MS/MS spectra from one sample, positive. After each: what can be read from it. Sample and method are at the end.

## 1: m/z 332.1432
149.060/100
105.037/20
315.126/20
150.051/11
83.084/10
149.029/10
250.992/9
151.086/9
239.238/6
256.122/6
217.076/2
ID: Tentative formulas, best first: C17H22N3O2S+ (score 0.17, explains 68%). Observed at 7.1 min.

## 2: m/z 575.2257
365.137/100
337.107/86
366.152/34
365.103/26
337.031/14
213.023/10 [C5H9O9+]
366.115/9
334.322/8
543.251/8
261.089/8
365.053/7
265.808/7
338.105/7
337.061/7
261.117/7
261.006/7
366.067/6
255.059/6
260.053/6
233.092/5 [C15H14NaO+]
337.695/5
357.691/3
342.731/3
156.977/3
370.402/3
337.798/2
366.827/2
ID: C31H36NaO9+; most likely C31H36O9 as [M+Na]+. No structure assigned. A better scan would help confirm this. (p = 0.73). Observed at 7.7 min.

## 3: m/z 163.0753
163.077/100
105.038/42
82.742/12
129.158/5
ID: Composition C10H11O2+; not identified further. A better scan would help confirm this. Observed at 8.2 min.

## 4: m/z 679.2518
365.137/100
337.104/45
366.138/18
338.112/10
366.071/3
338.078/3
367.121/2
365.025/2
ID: Tentative formulas, best first: C40H39O10+ (score 0.14, explains 100%). Observed at 7.1 min.

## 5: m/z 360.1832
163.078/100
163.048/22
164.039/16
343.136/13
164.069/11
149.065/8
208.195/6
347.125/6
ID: Composition C20H26NO5+; not identified further. A better scan would help confirm this. Some main peaks are unassigned, so the spectrum may be mixed. Observed at 7.5 min.

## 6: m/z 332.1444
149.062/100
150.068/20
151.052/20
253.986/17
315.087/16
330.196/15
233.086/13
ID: Best ion formula, uncertain: C18H22NO5+. A better scan would help confirm this. Some main peaks are unassigned, so the spectrum may be mixed. Observed at 8.3 min.

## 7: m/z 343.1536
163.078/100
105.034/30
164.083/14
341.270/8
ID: Composition C20H23O5+; not identified further. A better scan would help confirm this. Some main peaks are unassigned, so the spectrum may be mixed. Observed at 8.2 min.

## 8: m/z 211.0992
149.062/100 [C6H13O2S+ loss of C2H6O2]
105.029/20
150.842/5
ID: C8H19O4S+; most likely C8H18O4S as [M+H]+. No structure assigned. (p = 0.72). Observed at 7.7 min.
Chance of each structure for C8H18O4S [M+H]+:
0.08 2-[2-[2-(2-hydroxyethoxy)ethylsulfanyl]ethoxy]ethanol, OCCOCCSCCOCCO
0.04 COCOCCSCCOCOC
0.88 none of these

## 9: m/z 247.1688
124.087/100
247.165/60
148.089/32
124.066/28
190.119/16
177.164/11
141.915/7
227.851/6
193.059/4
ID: Possibly a dimer of the ion at 124.087. Tentative formulas, best first: C16H23O2+ (score 0.55, explains 53%). Observed at 7.3 min.

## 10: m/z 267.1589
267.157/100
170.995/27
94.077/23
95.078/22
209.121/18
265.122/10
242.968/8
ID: Best ion formula, uncertain: C15H23O4+. A better scan would help confirm this. Observed at 8.1 min.

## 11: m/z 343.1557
163.075/100 [C10H11O2+ loss of C10H12O3]
164.083/17
105.034/14 [C7H5O+]
164.969/6
163.035/5
130.995/5
124.019/4
341.228/4
162.970/4
326.018/4
221.120/2
ID: [M+H]+ of C20H22O5; best candidate, uncertain: Di(propylene glycol) dibenzoate, CC(COCC(C)OC(=O)c1ccccc1)OC(=O)c1ccccc1. Class: Benzene and substituted derivatives. A better scan would help confirm this. (p = 0.55). Observed at 7.1 min.
Chance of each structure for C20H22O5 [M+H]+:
0.55 Di(propylene glycol) dibenzoate, CC(COCC(C)OC(=O)c1ccccc1)OC(=O)c1ccccc1
0.09 2-(2-benzoyloxypropoxy)propyl benzoate, CC(COC(=O)c1ccccc1)OCC(C)OC(=O)c1ccccc1
0.08 3-(3-benzoyloxypropoxy)propyl benzoate, O=C(OCCCOCCCOC(=O)c1ccccc1)c1ccccc1
0.07 2-(1-benzoyloxypropan-2-yloxy)propyl benzoate, CC(COC(=O)c1ccccc1)OC(C)COC(=O)c1ccccc1
0.21 none of these

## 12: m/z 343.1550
163.076/100 [C10H11O2+ loss of C10H12O3]
105.035/29 [C7H5O+]
164.077/15
341.280/8
106.041/5
341.062/5
179.160/2
277.957/2
164.215/2
173.929/1
ID: [M+H]+ of C20H22O5; best candidate, uncertain: Di(propylene glycol) dibenzoate, CC(COCC(C)OC(=O)c1ccccc1)OC(=O)c1ccccc1. Class: Benzene and substituted derivatives. A better scan would help confirm this. (p = 0.56). Observed at 7.7 min.
Chance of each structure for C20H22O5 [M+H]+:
0.56 Di(propylene glycol) dibenzoate, CC(COCC(C)OC(=O)c1ccccc1)OC(=O)c1ccccc1
0.10 2-(2-benzoyloxypropoxy)propyl benzoate, CC(COC(=O)c1ccccc1)OCC(C)OC(=O)c1ccccc1
0.09 3-(3-benzoyloxypropoxy)propyl benzoate, O=C(OCCCOCCCOC(=O)c1ccccc1)c1ccccc1
0.08 2-(1-benzoyloxypropan-2-yloxy)propyl benzoate, CC(COC(=O)c1ccccc1)OC(C)COC(=O)c1ccccc1
0.17 none of these

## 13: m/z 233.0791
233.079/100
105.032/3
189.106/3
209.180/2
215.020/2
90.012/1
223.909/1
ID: Composition C11H14NaO4+; not identified further. Another ion of the same compound would help confirm this. Observed at 7.6 min.

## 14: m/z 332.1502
149.061/100 [C9H9O2+ loss of C9H13NO3]
150.030/16
307.203/12
208.120/11
149.007/10
150.070/9
ID: Best ion formula, uncertain: C18H22NO5+. A better scan would help confirm this. (p = 0.89). Observed at 7.7 min.

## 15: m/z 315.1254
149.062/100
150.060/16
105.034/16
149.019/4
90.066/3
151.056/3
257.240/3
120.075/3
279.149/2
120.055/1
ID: Best ion formula, uncertain: C18H19O5+. A better scan would help confirm this. Some main peaks are unassigned, so the spectrum may be mixed. Observed at 7.6 min.

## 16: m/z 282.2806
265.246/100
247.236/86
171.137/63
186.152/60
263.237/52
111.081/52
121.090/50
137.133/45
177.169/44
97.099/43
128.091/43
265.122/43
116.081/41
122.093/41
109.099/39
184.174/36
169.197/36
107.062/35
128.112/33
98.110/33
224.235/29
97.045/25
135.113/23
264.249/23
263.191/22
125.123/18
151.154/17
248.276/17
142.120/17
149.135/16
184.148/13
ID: Low-mass fragments fit 169.197 C12H25+, 137.133 C10H17+. Observed at 7.2 min.

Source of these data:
Instrument: maXis
Study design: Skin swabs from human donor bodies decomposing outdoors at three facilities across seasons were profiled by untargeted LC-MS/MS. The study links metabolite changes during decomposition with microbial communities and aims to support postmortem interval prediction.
Run type: blank
Method: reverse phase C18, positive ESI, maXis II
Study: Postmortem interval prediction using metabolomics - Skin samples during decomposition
